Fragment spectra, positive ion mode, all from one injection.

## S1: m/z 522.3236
126.0216|100 = C2H8NO3S+,253.1958|92,161.1322|76 = C12H17+,269.1904|71,159.1171|65,211.1453|55,135.1144|48,379.2979|44 = C27H39O+,395.2936|44 = C27H39O2+,173.1302|42,199.1487|41,504.3155|41,227.1777|39 = C17H23+,175.1475|38 = C13H19+,213.1635|37 = C16H21+,367.3000|36 = C23H43OS+,377.2848|34 = C24H41OS+,185.1294|34,145.1001|34 = C11H13+,201.1648|33,241.1969|33 = C15H29S+,147.1170|32 = C11H15+
Interpretation: Ion formula probably C29H48NO5S+. It comes off at 284 s.

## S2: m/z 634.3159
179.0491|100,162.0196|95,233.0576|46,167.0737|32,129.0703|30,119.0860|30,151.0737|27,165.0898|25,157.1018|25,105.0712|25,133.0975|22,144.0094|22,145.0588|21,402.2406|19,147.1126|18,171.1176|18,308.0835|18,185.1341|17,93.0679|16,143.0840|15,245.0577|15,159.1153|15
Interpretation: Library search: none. Formula: undetermined. By mass alone: 147.1126 C6H15N2O2+. It comes off at 355 s.

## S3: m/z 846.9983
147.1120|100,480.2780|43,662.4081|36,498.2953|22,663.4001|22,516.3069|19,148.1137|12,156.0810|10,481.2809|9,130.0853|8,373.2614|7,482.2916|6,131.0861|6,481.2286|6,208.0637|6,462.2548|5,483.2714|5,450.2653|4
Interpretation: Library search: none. Formula: undetermined. By mass alone: 147.1120 C6H15N2O2+, 130.0853 C6H12NO2+. It comes off at 222 s.

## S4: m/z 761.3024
299.1370|100 = C17H19N2O3+,475.1690|38 = C23H27N2O9+,300.1404|19,476.1723|9,301.1433|2
Interpretation: [M+H]+ of C39H44N4O12; a weak lead is Bilirubin glucuronide, C=CC1=C(C)C(=Cc2[nH]c(Cc3[nH]c(C=C4NC(=O)C(C)=C4C=C)c(C)c3CCC(=O)O)c(CCC(=O)OC3OC(C(=O)O)C(O)C(O)C3O)c2C)NC1=O or something close to it. Class: Tetrapyrroles and derivatives. It comes off at 341 s.
Candidates for C39H44N4O12 [M+H]+, with the chance of each: 23% Bilirubin glucuronide, C=CC1=C(C)C(=Cc2[nH]c(Cc3[nH]c(C=C4NC(=O)C(C)=C4C=C)c(C)c3CCC(=O)O)c(CCC(=O)OC3OC(C(=O)O)C(O)C(O)C3O)c2C)NC1=O | 21% mono(glucosyluronic acid)bilirubin, C=CC1=C(C)C(=Cc2[nH]c(Cc3[nH]c(C=C4NC(=O)C(C)=C4C=C)c(C)c3CCC(=O)OC3OC(C(=O)O)C(O)C(O)C3O)c(CCC(=O)O)c2C)NC1=O | 3% C=CC1=C(C)C(=Cc2[nH]c(Cc3[nH]c(C=C4NC(=O)C(C)=C4C=C)c(C)c3CCC(=O)O)c(CCC(=O)OC3C(O)C(O)OC(C(=O)O)C3O)c2C)NC1=O | 3% C=CC1=C(C)C(=Cc2[nH]c(Cc3[nH]c(C=C4NC(=O)C(C)=C4C=C)c(C)c3CCC(=O)O)c(CCC(=O)OC3C(O)OC(C(=O)O)C(O)C3O)c2C)NC1=O | 50% not listed

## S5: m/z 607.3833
151.0746|100 = C9H11O2+,217.0846|55 = C13H13O3+,175.0734|46,247.0958|35 = C14H15O4+,216.0794|15,291.0818|14,176.0821|9,165.0944|9,218.0913|9,184.0782|8,497.3531|8,152.0792|7,496.3503|7,273.0744|5 = C15H13O5+,204.0773|5,257.0818|4,292.0877|4,309.0993|4,229.0900|4,104.1033|3,190.1290|3,141.0166|3
Interpretation: Ion formula probably C34H55O9+. This ion alone may not settle the call. It comes off at 392 s.

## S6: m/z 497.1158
136.0617|100 = C5H6N5+,428.0378|37,152.0580|27,348.0687|25,137.0657|21,177.0296|15 = C6H10O4P+,437.1518|13,288.0772|12,184.0953|11,172.9926|7,330.0685|7 = C8H17N3O9P+,438.1620|6,179.0463|6,187.0152|6,112.0413|6,399.3311|6,264.0620|5,153.0608|5,320.1314|5,428.0840|5 = C16H19N3O9P+ loss of C2H3N3,142.0856|5 = C7H12NO2+,250.0927|5 = C10H12N5O3+
Interpretation: Ion formula probably C18H22N6O9P+. A better scan would help confirm this. It comes off at 151 s.
Candidates for C18H21N6O9P [M+H]+, with the chance of each: 28% 2-Amino-3-hydroxy-4-methylbenzoyl-AMP, Cc1ccc(C(=O)OP(=O)(O)OCC2OC(n3cnc4c(N)ncnc43)C(O)C2O)c(N)c1O | 4% Cc1ncc(COP(=O)(O)OC2C(CO)OC(n3cnc4c(N)ncnc43)C2O)c(C=O)c1O | 68% not listed

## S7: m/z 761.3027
299.1377|100 = C17H19N2O3+,475.1684|48 = C23H27N2O9+,300.1413|19,476.1735|10,301.1428|6,184.0733|5,477.1760|3,583.2460|3,583.2765|3,129.1031|2,313.1599|2
Interpretation: [M+H]+ of C39H44N4O12; a weak lead is Bilirubin glucuronide, C=CC1=C(C)C(=Cc2[nH]c(Cc3[nH]c(C=C4NC(=O)C(C)=C4C=C)c(C)c3CCC(=O)O)c(CCC(=O)OC3OC(C(=O)O)C(O)C(O)C3O)c2C)NC1=O or something close to it. Class: Tetrapyrroles and derivatives. It comes off at 322 s.
Candidates for C39H44N4O12 [M+H]+, with the chance of each: 23% Bilirubin glucuronide, C=CC1=C(C)C(=Cc2[nH]c(Cc3[nH]c(C=C4NC(=O)C(C)=C4C=C)c(C)c3CCC(=O)O)c(CCC(=O)OC3OC(C(=O)O)C(O)C(O)C3O)c2C)NC1=O | 21% mono(glucosyluronic acid)bilirubin, C=CC1=C(C)C(=Cc2[nH]c(Cc3[nH]c(C=C4NC(=O)C(C)=C4C=C)c(C)c3CCC(=O)OC3OC(C(=O)O)C(O)C(O)C3O)c(CCC(=O)O)c2C)NC1=O | 3% C=CC1=C(C)C(=Cc2[nH]c(Cc3[nH]c(C=C4NC(=O)C(C)=C4C=C)c(C)c3CCC(=O)O)c(CCC(=O)OC3C(O)C(O)OC(C(=O)O)C3O)c2C)NC1=O | 3% C=CC1=C(C)C(=Cc2[nH]c(Cc3[nH]c(C=C4NC(=O)C(C)=C4C=C)c(C)c3CCC(=O)O)c(CCC(=O)OC3C(O)OC(C(=O)O)C(O)C3O)c2C)NC1=O | 50% not listed

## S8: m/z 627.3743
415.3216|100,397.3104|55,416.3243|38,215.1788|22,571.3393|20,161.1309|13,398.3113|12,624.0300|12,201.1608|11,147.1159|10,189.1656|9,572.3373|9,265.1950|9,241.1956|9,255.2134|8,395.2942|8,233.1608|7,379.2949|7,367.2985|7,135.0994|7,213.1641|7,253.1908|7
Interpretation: The ion is C33H55O11+. A better scan would help confirm this. It comes off at 339 s.

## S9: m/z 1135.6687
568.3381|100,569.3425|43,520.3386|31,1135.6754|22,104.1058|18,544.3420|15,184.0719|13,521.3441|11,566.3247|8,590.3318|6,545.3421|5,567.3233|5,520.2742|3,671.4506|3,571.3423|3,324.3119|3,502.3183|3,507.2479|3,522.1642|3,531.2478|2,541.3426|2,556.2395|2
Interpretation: The ion is C60H101N2O14P2+. Much of the strong signal is not assigned to this ion. It comes off at 389 s.

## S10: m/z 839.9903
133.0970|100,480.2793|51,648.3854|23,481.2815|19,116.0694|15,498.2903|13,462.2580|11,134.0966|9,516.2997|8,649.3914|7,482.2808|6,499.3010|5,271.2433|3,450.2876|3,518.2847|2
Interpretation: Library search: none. Formula: undetermined. By mass alone: 133.0970 C5H13N2O2+, 116.0694 C5H10NO2+. It comes off at 221 s.

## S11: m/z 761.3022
299.1384|100 = C17H19N2O3+,475.1707|31,300.1415|16,476.1735|9,184.0722|3
Interpretation: [M+H]+ of C39H44N4O12; a weak lead is Bilirubin glucuronide, C=CC1=C(C)C(=Cc2[nH]c(Cc3[nH]c(C=C4NC(=O)C(C)=C4C=C)c(C)c3CCC(=O)O)c(CCC(=O)OC3OC(C(=O)O)C(O)C(O)C3O)c2C)NC1=O or something close to it. Class: Tetrapyrroles and derivatives. It comes off at 336 s.
Candidates for C39H44N4O12 [M+H]+, with the chance of each: 23% Bilirubin glucuronide, C=CC1=C(C)C(=Cc2[nH]c(Cc3[nH]c(C=C4NC(=O)C(C)=C4C=C)c(C)c3CCC(=O)O)c(CCC(=O)OC3OC(C(=O)O)C(O)C(O)C3O)c2C)NC1=O | 21% mono(glucosyluronic acid)bilirubin, C=CC1=C(C)C(=Cc2[nH]c(Cc3[nH]c(C=C4NC(=O)C(C)=C4C=C)c(C)c3CCC(=O)OC3OC(C(=O)O)C(O)C(O)C3O)c(CCC(=O)O)c2C)NC1=O | 3% C=CC1=C(C)C(=Cc2[nH]c(Cc3[nH]c(C=C4NC(=O)C(C)=C4C=C)c(C)c3CCC(=O)O)c(CCC(=O)OC3C(O)C(O)OC(C(=O)O)C3O)c2C)NC1=O | 3% C=CC1=C(C)C(=Cc2[nH]c(Cc3[nH]c(C=C4NC(=O)C(C)=C4C=C)c(C)c3CCC(=O)O)c(CCC(=O)OC3C(O)OC(C(=O)O)C(O)C3O)c2C)NC1=O | 50% not listed

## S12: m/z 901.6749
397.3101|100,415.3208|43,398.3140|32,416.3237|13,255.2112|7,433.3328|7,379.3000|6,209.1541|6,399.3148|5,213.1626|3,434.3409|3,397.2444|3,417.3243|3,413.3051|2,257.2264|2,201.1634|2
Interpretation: The ion is C54H93O10+. This ion alone may not settle the call. It comes off at 334 s.

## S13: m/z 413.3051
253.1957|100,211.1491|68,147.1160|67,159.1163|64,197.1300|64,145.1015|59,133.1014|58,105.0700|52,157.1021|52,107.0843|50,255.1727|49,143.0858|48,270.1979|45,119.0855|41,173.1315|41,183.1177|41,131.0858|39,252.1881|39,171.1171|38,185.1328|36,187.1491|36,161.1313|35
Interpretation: The ion is C27H41O3+. Possibly formed in the source. It comes off at 318 s.

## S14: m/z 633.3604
457.3293|100 = C29H45O4+,458.3323|37,633.3602|16 = C33H54NaO10+ (precursor),399.3201|11 = C25H44NaO2+,400.3298|9,131.0866|8,459.3318|7,475.3449|7,130.0486|6,184.0654|5,491.2985|5 = C28H43O7+,95.0831|5,91.0542|5 = C7H7+,401.3148|5,492.3085|5,85.0276|5 = C4H5O2+,473.2872|5 = C28H41O6+,313.1532|5,160.0381|4,263.2026|4,455.3136|4 = C29H43O4+,107.0851|4
Interpretation: C33H54NaO10+; most likely C33H54O10 as [M+Na]+. No structure assigned. Class: Steroids and steroid derivatives. It comes off at 373 s.

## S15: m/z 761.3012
299.1387|100 = C17H19N2O3+,475.1718|32 = C28H27O7+,300.1412|14,476.1760|9,184.0709|8 = C7H10N3O3+,287.1385|2
Interpretation: [M+H]+ of C39H44N4O12; a weak lead is Bilirubin glucuronide, C=CC1=C(C)C(=Cc2[nH]c(Cc3[nH]c(C=C4NC(=O)C(C)=C4C=C)c(C)c3CCC(=O)O)c(CCC(=O)OC3OC(C(=O)O)C(O)C(O)C3O)c2C)NC1=O or something close to it. Class: Tetrapyrroles and derivatives. It comes off at 337 s.
Candidates for C39H44N4O12 [M+H]+, with the chance of each: 23% Bilirubin glucuronide, C=CC1=C(C)C(=Cc2[nH]c(Cc3[nH]c(C=C4NC(=O)C(C)=C4C=C)c(C)c3CCC(=O)O)c(CCC(=O)OC3OC(C(=O)O)C(O)C(O)C3O)c2C)NC1=O | 21% mono(glucosyluronic acid)bilirubin, C=CC1=C(C)C(=Cc2[nH]c(Cc3[nH]c(C=C4NC(=O)C(C)=C4C=C)c(C)c3CCC(=O)OC3OC(C(=O)O)C(O)C(O)C3O)c(CCC(=O)O)c2C)NC1=O | 3% C=CC1=C(C)C(=Cc2[nH]c(Cc3[nH]c(C=C4NC(=O)C(C)=C4C=C)c(C)c3CCC(=O)O)c(CCC(=O)OC3C(O)C(O)OC(C(=O)O)C3O)c2C)NC1=O | 3% C=CC1=C(C)C(=Cc2[nH]c(Cc3[nH]c(C=C4NC(=O)C(C)=C4C=C)c(C)c3CCC(=O)O)c(CCC(=O)OC3C(O)OC(C(=O)O)C(O)C3O)c2C)NC1=O | 50% not listed

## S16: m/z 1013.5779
462.2652|100 = C26H40NO4S+,498.2866|95,480.2764|86,516.2995|32,463.2680|31,481.2784|28,499.2934|27 = C32H39N2O3+,517.2990|11,500.2870|10 = C22H46NO9S+,464.2709|9,337.2468|9 = C19H33N2O3+,482.2827|8,1013.5725|8 = C52H89N2O13S2+ (precursor),518.2933|4,462.1977|3,498.2190|3,482.2136|2,499.2029|2
Interpretation: Ion formula probably C52H89N2O13S2+. This ion alone may not settle the call. It comes off at 253 s.

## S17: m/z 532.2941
335.2369|100,460.2500|88 = C26H38NO4S+ loss of H8O4,208.0634|80 = C7H14NO4S+,126.0218|60 = C2H8NO3S+,478.2615|54 = C26H40NO5S+ loss of 3 H2O,336.2398|29,227.1428|27 = C16H19O+,461.2557|25,317.2258|23 = C24H29+,479.2625|17,353.2480|15 = C21H37O2S+,253.1589|14,199.1475|14 = C15H19+,209.1317|13 = C16H17+,211.1470|13 = C16H19+,197.1325|13,235.1477|12 = C18H19+,462.2546|10,225.1629|10 = C17H21+,159.1169|10 = C12H15+,352.1584|9,185.1309|8 = C14H17+
Interpretation: C26H46NO8S+; most likely C26H45NO8S as [M+H]+. No structure assigned. Class: Steroids and steroid derivatives. It comes off at 238 s.
Candidates for C26H45NO8S [M+H]+, with the chance of each: 5% CC(CCC(=O)NCCS(=O)(=O)O)C1CCC2C3C(O)CC4C(O)C(O)CCC4(C)C3CC(O)C12C | 4% CC(CCC(=O)NCCS(=O)(=O)O)C1CCC2C3C(O)C(O)C4CC(O)CCC4(C)C3CC(O)C12C (in silico) | 4% CC(CCC(=O)NCCS(=O)(=O)O)C1CCC2(O)C3C(O)CC4CC(O)CC(O)C4(C)C3CCC12C | 87% not listed

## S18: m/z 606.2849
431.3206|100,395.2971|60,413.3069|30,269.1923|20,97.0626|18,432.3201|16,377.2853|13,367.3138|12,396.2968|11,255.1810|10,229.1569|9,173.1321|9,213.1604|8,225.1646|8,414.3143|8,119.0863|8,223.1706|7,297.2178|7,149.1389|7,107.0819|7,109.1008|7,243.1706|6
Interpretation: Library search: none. Formula: undetermined. By mass alone: 173.1321 C13H17+, 149.1389 C5H17N4O+, 109.1008 C8H13+. It comes off at 346 s.

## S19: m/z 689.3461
462.2673|100 = C22H40NO9+,192.0653|39 = C10H10NO3+,337.2520|35 = C24H33O+,463.2649|26,338.2517|19 = C16H36NO6+,174.0537|19 = C10H8NO2+,319.2408|17,146.0559|16,208.0637|15 = C7H14NO4S+,227.1417|13 = C16H19O+,209.1326|12,464.2641|9 = C22H42NO7S+,126.0187|7 = C5H4NO3+,199.1552|7,227.1743|5 = C12H23N2O2+,177.0922|5,510.2542|5,480.2773|5,222.0807|4,465.2820|4 = C26H41O7+,339.2617|4 = C19H35N2O3+,135.1170|4 = C10H15+
Interpretation: Ion formula probably C36H53N2O9S+. It comes off at 322 s.
Candidates for C36H52N2O9S [M+H]+, with the chance of each: 16% CC(CCC(=O)NCCS(=O)(=O)O)C1CCC2C3C(O)CC4CC(OC(=O)CC5C(=O)Nc6ccccc65)CCC4(C)C3CC(O)C12C (in silico) | 84% not listed

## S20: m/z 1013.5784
462.2659|100,480.2783|85,498.2835|68,463.2709|39,516.2998|30,481.2795|25,499.2894|20,517.3035|12,1013.5759|9 = C52H89N2O13S2+ (precursor),464.2620|8,337.2517|7 = C24H33O+,482.2796|5,500.2797|5 = C29H42NO4S+,516.2407|4,319.2471|4,498.2314|4,483.2211|3,518.3007|3,462.1768|3,465.2567|2
Interpretation: Ion formula probably C52H89N2O13S2+. This ion alone may not settle the call. It comes off at 254 s.

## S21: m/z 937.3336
475.1696|100 = C23H27N2O9+,299.1375|47 = C17H19N2O3+,476.1716|26,300.1420|8,477.1697|7,464.2778|7 = C29H38NO4+,585.2620|4,457.1605|3,937.3326|3 = C45H53N4O18+ (precursor),482.2901|3,762.3057|2,761.2834|2
Interpretation: [M+H]+ of C45H52N4O18; a weak lead is Bilirubin diglucuronide, C=CC1=C(C)C(=Cc2[nH]c(Cc3[nH]c(C=C4NC(=O)C(C)=C4C=C)c(C)c3CCC(=O)OC3OC(C(=O)O)C(O)C(O)C3O)c(CCC(=O)OC3OC(C(=O)O)C(O)C(O)C3O)c2C)NC1=O or something close to it. Class: Tetrapyrroles and derivatives. It comes off at 300 s.
Candidates for C45H52N4O18 [M+H]+, with the chance of each: 30% Bilirubin diglucuronide, C=CC1=C(C)C(=Cc2[nH]c(Cc3[nH]c(C=C4NC(=O)C(C)=C4C=C)c(C)c3CCC(=O)OC3OC(C(=O)O)C(O)C(O)C3O)c(CCC(=O)OC3OC(C(=O)O)C(O)C(O)C3O)c2C)NC1=O | 4% C=CC1=C(C)C(OC(=O)C2OC(O)C(O)C(O)C2O)=NC1=Cc1[nH]c(Cc2[nH]c(C=C3N=C(OC(=O)C4OC(O)C(O)C(O)C4O)C(C=C)=C3C)c(C)c2CCC(=O)O)c(CCC(=O)O)c1C | 66% not listed

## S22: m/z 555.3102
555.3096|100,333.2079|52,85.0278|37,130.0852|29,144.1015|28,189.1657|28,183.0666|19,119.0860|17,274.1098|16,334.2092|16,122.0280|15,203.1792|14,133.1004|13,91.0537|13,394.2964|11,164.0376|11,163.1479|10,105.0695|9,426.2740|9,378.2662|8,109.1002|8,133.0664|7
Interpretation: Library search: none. Formula: undetermined. By mass alone: 163.1479 C12H19+, 144.1015 C7H14NO2+, 133.1004 C10H13+, 109.1002 C8H13+, 105.0695 C8H9+, 91.0537 C7H7+, 85.0278 C4H5O2+. Possible markers: 91.0537 (benzyl or tropylium). It comes off at 335 s.

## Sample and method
Organism: Mus musculus
Acquired on: maXis
This injection: material: gall bladder; treatment: vehicle gavage; extract: methanol-water (7:3); background: antibiotic treated (ampicillin, vancomycin, neomycin, metronidazole); method: C18 reverse phase, ESI positive, maXis Impact HD; health: healthy
Project: Antibiotic Mice All Tissue
Tags: Antibiotics, Bile Acids, Mice tissue
